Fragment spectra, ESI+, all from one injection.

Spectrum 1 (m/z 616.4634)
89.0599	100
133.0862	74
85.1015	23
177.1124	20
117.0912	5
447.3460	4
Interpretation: By mass alone: 133.0862 C6H13O3+, 89.0599 C4H9O2+, 85.1015 C6H13+. Often a marker: 133.0862 (polyethylene glycol unit), 89.0599 (polyethylene glycol unit); isomers are possible. Retention 10.3 min.

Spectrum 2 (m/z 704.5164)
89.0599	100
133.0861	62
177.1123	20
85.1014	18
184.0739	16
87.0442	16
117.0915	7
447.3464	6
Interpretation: By mass alone: 133.0861 C6H13O3+, 117.0915 C6H13O2+, 89.0599 C4H9O2+, 87.0442 C4H7O2+, 85.1014 C6H13+. Often a marker: 133.0861 (polyethylene glycol unit), 89.0599 (polyethylene glycol unit); isomers are possible. Retention 10.2 min.

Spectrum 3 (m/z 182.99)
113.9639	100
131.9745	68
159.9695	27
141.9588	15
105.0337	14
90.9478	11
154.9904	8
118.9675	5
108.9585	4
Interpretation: Likely inorganic or metal-containing ion. Estimated probability 0.80. Retention 10.3 min.

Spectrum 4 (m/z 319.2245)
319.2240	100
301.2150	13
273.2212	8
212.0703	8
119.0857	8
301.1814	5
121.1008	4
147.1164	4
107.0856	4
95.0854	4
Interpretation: By mass alone: 119.0857 C9H11+, 107.0856 C8H11+, 95.0854 C7H11+. Retention 10.2 min.

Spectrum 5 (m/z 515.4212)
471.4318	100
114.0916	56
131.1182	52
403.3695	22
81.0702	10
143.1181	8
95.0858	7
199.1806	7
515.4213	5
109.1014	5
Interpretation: By mass alone: 143.1181 C7H15N2O+, 131.1182 C6H15N2O+, 114.0916 C6H12NO+, 109.1014 C8H13+, 95.0858 C7H11+, 81.0702 C6H9+. Retention 10.2 min.

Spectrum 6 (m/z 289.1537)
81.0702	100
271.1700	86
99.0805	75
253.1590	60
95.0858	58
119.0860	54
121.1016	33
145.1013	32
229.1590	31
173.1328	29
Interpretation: By mass alone: 173.1328 C13H17+, 121.1016 C9H13+, 119.0860 C9H11+, 99.0805 C6H11O+, 95.0858 C7H11+, 81.0702 C6H9+. Retention 10.2 min.

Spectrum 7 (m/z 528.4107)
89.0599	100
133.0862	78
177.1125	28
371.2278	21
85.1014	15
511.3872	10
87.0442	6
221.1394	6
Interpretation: By mass alone: 133.0862 C6H13O3+, 89.0599 C4H9O2+, 87.0442 C4H7O2+, 85.1014 C6H13+. Often a marker: 133.0862 (polyethylene glycol unit), 89.0599 (polyethylene glycol unit); isomers are possible. Retention 10.3 min.

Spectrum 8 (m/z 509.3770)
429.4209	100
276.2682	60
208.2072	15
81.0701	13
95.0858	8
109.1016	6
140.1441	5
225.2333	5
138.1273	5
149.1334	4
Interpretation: By mass alone: 109.1016 C8H13+, 95.0858 C7H11+, 81.0701 C6H9+. Retention 10.2 min.

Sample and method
Source given for the study: environmental samples
Instrument: Q Exactive
Preparation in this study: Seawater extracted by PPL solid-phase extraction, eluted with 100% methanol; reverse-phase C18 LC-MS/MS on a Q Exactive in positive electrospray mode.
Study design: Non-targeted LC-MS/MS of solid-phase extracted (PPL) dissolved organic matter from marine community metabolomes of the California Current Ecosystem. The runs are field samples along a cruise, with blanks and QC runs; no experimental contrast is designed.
Sample metadata: extract: PPL solid-phase extraction, methanol elution; material: seawater dissolved organic matter; method: C18 reverse phase, positive ESI, Q Exactive
Project: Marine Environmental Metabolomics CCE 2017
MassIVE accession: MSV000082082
